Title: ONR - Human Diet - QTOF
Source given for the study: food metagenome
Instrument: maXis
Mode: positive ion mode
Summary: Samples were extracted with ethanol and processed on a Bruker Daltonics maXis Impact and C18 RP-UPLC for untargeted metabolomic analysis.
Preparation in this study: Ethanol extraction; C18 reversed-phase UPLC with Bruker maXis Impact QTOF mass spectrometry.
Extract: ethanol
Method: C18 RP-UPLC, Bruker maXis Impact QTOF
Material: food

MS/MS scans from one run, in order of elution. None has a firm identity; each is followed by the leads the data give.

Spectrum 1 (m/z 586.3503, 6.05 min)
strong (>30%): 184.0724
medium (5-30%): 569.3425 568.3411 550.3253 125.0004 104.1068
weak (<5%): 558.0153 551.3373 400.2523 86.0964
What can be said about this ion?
Likely formula C30H52NO8P ([M+H]+, ion C30H53NO8P+). Likely class: Glycerophospholipids. Confidence 0.87.
Assigned peaks: 568.3411 C30H51NO7P+ loss of H2O; 125.0004 C2H6O4P+; 104.1068 C5H14NO+

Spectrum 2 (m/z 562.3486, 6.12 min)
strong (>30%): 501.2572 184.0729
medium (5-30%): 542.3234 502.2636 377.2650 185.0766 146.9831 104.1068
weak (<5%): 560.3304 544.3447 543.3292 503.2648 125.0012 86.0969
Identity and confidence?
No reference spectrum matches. Candidate ion formulas, none certain: C30H48N3O7+ (score 0.09, explains 59%). Small ions: 104.1068 C5H14NO+. Commonly read as 104.1068 (choline), though other structures fit.

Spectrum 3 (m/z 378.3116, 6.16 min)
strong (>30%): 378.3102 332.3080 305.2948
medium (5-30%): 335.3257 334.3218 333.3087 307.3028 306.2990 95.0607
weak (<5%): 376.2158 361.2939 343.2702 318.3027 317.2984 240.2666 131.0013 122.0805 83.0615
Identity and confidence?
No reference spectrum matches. Formula: undetermined. Neutral losses: CO2 to 334.3218. Small ions: 95.0607 C5H7N2+.
